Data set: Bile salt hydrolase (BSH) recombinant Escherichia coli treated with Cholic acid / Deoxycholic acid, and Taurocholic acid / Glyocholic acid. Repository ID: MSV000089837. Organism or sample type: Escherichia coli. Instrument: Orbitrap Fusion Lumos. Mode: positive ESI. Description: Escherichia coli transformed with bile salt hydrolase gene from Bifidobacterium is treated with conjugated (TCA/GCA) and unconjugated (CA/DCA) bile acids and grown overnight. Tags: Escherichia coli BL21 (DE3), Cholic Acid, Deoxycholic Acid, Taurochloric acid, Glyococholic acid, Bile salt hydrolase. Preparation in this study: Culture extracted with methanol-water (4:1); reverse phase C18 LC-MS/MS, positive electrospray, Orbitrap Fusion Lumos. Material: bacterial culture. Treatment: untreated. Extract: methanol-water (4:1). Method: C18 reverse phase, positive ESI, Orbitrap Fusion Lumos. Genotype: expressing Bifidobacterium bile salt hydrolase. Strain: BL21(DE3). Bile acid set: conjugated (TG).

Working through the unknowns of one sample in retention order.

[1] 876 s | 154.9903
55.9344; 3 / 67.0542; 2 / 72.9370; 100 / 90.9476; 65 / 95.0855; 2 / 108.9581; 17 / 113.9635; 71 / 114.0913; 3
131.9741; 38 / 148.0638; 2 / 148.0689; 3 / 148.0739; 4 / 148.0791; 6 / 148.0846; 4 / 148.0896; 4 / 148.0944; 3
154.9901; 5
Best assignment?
Reads as inorganic or metal-containing ion.

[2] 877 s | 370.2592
64.9851; 8 / 66.0376; 8 / 92.8795; 8 / 102.8994; 9 / 188.8035; 8 / 209.1171; 52 C12H17O3+ / 237.1120; 71 / 269.1386; 31 C14H21O5+
293.1746; 41 C17H25O4+ (loss of C3H11NO) / 294.1132; 9 / 301.8028; 9 / 325.2010; 100 C18H29O5+ (loss of C2H7N) / 335.8881; 8
Best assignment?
Tentative composition C20H36NO5+. This spectrum alone may not be enough to confirm it.

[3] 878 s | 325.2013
80.0027; 3 / 83.0491; 4 C5H7O+ / 92.1250; 3 / 95.0854; 4 C7H11+ / 111.0441; 7 C6H7O2+ / 124.1288; 3 / 153.0544; 8 C8H9O3+ / 157.0771; 4
181.1222; 5 C11H17O2+ / 191.1066; 8 C12H15O2+ / 209.1171; 93 C12H17O3+ / 237.1121; 100 C13H17O4+ (loss of C5H12O) / 263.3255; 3 / 265.1797; 4 C16H25O3+ (loss of C2H4O2) / 269.1382; 33 C14H21O5+ (loss of C4H8) / 284.2945; 5
293.1744; 16 C17H25O4+ (loss of CH4O) / 308.8545; 3 / 325.2000; 10 precursor
Which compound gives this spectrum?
Ion C18H29O5+, likely [M+H]+ of C18H28O5; structure open.

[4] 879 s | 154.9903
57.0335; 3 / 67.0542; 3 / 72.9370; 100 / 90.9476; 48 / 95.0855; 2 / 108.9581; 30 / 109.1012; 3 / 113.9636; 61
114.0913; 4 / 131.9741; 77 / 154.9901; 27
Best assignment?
Reads as inorganic or metal-containing ion.

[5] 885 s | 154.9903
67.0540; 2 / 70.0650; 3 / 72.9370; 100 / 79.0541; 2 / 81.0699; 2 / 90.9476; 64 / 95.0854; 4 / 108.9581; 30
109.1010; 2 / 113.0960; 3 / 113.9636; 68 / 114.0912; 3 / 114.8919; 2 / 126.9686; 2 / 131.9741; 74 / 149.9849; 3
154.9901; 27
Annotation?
Reads as inorganic or metal-containing ion.

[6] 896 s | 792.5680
87.0440; 2 C4H7O2+ / 89.0596; 21 C4H9O2+ / 118.8414; 2 / 130.9940; 2 / 133.0858; 25 C6H13O3+ / 150.9121; 2 / 175.0960; 4 C8H15O4+ / 177.1121; 12 C8H17O4+
178.9928; 3 / 193.1104; 3 / 221.1387; 6 C10H21O5+ / 264.7115; 3 / 273.2426; 3 C16H33O3+ / 283.1748; 4 C12H27O7+ / 309.1907; 3 C14H29O7+ / 546.9305; 4
635.3855; 12 C28H59O15+ / 775.5414; 30 C38H79O15+ (loss of NH3) / 792.5679; 100 precursor
Which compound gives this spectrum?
Ion C38H82NO15+, likely [M+NH4]+ of C38H78O15; structure open. Likely class: Organooxygen compounds.
Possible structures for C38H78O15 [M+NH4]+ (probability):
CCCCCCCCCCOCCOCCOCCOCCOCCOCCOCCOCCOCCOCCOCCOCCOCCOCCO, p=0.49
none of these, p=0.51

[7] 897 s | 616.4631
87.8638; 10 / 89.0596; 70 C4H9O2+ / 123.0900; 11 / 128.9331; 9 / 133.0859; 73 C6H13O3+ / 177.1120; 21 C8H17O4+ / 221.1385; 11 C10H21O5+ / 226.1431; 11 C12H20NO3+
313.7236; 12 / 339.2008; 14 / 344.8507; 11 / 349.2560; 9 / 369.2366; 9 / 378.9107; 10 / 415.2518; 10 / 459.2804; 36 C20H43O11+
464.1277; 11 / 599.4368; 97 C30H63O11+ (loss of NH3) / 616.4633; 100 precursor
Identity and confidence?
[M+NH4]+ of C30H62O11; a weak lead is CCCCCCCCCCOCCOCCOCCOCCOCCOCCOCCOCCOCCOCCO or something close to it. Likely class: Organooxygen compounds.
Possible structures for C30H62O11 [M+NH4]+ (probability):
CCCCCCCCCCOCCOCCOCCOCCOCCOCCOCCOCCOCCOCCO, p=0.53
none of these, p=0.47

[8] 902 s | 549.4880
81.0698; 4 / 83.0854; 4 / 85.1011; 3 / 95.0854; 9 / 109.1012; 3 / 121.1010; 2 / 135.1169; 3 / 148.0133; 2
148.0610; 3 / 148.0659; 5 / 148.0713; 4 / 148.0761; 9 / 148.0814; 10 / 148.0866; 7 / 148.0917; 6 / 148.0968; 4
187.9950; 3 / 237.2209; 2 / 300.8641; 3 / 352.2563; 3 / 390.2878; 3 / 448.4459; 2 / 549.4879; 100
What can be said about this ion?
Tentative composition C35H65O4+.

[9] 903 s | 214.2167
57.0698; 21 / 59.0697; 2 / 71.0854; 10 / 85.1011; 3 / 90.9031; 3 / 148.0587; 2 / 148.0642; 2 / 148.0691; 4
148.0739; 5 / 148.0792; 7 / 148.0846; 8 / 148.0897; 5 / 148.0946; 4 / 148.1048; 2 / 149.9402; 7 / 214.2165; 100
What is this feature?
Tentative composition C13H28NO+.

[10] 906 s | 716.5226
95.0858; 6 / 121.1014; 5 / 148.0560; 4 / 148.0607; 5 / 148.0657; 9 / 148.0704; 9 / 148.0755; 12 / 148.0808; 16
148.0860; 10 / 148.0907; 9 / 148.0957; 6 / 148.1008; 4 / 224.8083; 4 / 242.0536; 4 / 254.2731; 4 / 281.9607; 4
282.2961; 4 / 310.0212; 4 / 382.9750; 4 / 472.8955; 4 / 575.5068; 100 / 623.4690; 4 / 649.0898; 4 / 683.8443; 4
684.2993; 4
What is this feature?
The ion is C39H75NO8P+.

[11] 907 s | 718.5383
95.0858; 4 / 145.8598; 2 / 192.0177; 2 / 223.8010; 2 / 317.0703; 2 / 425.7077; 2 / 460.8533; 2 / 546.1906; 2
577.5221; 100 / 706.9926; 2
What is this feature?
The ion is C39H77NO8P+.

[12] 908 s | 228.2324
57.0698; 9 C4H9+ / 60.0443; 5 C2H6NO+ / 71.0855; 2 C5H11+ / 74.0600; 2 C3H8NO+ / 88.0755; 8 C4H10NO+ / 102.0913; 3 C5H12NO+ / 116.1071; 3 C6H14NO+ / 119.9752; 4
135.0490; 2 / 163.9179; 2 / 228.2321; 100 precursor
Best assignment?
[M+H]+ of C14H29NO; probably Tetradecanamide, CCCCCCCCCCCCCC(N)=O or a near isomer.
Possible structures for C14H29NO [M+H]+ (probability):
Tetradecanamide, CCCCCCCCCCCCCC(N)=O, p=0.79
N-dodecylacetamide, CCCCCCCCCCCCNC(C)=O, p=0.04
none of these, p=0.17

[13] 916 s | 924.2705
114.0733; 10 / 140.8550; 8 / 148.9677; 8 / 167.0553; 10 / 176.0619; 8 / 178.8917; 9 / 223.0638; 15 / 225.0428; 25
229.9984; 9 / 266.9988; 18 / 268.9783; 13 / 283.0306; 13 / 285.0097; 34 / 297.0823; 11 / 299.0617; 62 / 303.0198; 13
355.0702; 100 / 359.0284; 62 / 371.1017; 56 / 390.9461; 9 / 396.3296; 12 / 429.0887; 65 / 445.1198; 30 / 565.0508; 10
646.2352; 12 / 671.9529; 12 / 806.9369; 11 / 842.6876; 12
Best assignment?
Reads as siloxane background ion.

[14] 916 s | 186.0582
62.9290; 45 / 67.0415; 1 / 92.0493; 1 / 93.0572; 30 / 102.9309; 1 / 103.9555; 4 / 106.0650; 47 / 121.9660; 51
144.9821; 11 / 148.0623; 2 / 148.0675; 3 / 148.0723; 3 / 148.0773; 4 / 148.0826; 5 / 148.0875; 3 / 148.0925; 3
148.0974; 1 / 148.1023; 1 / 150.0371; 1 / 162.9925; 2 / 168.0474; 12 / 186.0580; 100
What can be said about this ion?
Reads as metal adduct ion.

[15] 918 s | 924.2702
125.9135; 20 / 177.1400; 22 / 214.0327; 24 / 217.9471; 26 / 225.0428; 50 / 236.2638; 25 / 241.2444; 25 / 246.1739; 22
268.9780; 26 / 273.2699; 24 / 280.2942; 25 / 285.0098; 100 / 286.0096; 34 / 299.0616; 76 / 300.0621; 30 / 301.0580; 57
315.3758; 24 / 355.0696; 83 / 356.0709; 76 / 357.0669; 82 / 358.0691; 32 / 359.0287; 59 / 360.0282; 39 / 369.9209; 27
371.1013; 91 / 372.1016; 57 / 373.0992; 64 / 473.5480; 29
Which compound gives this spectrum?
Reads as siloxane background ion. This scan alone may not settle the call.
